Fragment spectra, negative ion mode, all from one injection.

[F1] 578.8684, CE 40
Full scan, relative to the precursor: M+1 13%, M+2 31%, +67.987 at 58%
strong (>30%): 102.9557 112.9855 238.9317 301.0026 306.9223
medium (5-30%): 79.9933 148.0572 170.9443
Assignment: Reads as inorganic or metal-containing ion. Retention 10.6 min.

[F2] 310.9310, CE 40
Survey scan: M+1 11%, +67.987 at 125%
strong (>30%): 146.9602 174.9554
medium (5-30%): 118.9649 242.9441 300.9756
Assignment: Reads as inorganic or metal-containing ion. Retention 10.6 min.

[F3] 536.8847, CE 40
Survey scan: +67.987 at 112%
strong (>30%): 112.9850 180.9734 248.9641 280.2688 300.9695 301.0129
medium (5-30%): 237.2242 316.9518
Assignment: Reads as inorganic or metal-containing ion. Retention 10.6 min.

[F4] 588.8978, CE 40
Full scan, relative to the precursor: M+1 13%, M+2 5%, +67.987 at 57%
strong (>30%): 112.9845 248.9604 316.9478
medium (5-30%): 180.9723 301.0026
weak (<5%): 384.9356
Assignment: Reads as inorganic or metal-containing ion. Retention 10.6 min.

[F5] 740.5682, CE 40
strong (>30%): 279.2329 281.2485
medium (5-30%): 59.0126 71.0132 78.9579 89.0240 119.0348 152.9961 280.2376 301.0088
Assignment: Unassigned. The spectrum may be mixed. Retention 10.6 min.

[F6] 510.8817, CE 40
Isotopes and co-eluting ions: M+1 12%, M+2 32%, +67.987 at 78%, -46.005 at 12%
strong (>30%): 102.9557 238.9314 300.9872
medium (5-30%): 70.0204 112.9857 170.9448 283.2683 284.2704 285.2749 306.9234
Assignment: Reads as inorganic or metal-containing ion. Retention 10.6 min.

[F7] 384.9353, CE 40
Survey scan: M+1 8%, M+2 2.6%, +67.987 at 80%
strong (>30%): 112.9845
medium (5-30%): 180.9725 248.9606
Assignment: Probably not a sample metabolite as such: salt cluster ion, C6O6F9Na2-. Retention 10.6 min.

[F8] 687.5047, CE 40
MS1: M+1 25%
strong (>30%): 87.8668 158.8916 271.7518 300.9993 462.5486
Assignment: Reads as inorganic or metal-containing ion. Retention 10.6 min.

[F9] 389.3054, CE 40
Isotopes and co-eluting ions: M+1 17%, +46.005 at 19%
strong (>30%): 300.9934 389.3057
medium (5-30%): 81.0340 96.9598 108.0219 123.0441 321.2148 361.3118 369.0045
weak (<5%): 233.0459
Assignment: No annotation. Retention 10.6 min.

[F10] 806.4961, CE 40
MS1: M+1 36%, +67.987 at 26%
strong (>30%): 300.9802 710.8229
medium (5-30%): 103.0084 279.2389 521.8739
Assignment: Ion formula probably C42H74NNaO10P-. Another ion of the same compound would help confirm this. Retention 10.7 min.

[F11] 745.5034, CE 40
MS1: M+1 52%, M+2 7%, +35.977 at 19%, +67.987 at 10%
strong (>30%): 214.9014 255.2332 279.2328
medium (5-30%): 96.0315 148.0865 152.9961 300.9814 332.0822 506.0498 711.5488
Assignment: Ion formula C40H74O10P-; adduct and structure open. Retention 10.6 min.

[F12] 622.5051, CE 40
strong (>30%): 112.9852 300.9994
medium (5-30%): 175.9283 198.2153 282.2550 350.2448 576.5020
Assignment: Reads as inorganic or metal-containing ion. This scan alone may not settle the call. The spectrum may be mixed. Retention 10.6 min.

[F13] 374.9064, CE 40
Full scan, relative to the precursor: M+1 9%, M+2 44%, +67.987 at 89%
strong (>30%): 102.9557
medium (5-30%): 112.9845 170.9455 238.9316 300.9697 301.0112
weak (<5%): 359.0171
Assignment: Probably not a sample metabolite as such: salt cluster ion, C5H5O10ClNa5-. This scan alone may not settle the call. Retention 10.6 min.

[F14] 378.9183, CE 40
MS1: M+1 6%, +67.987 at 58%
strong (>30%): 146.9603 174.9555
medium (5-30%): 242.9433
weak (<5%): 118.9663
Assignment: Reads as inorganic or metal-containing ion. Retention 10.6 min.

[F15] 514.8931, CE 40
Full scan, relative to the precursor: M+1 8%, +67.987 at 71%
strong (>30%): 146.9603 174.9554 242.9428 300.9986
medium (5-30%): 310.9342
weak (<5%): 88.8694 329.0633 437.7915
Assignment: Reads as inorganic or metal-containing ion. Retention 10.6 min.

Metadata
Source: Triticum aestivum
MS platform: Thermo Q Exactive HF-X Orbitrap
Sample: strain: Zhengmai 7698; extract: 80% methanol; method: negative polarity, C18; material: grain; sample source: wheat grains; cultivar: ZM7698
Project: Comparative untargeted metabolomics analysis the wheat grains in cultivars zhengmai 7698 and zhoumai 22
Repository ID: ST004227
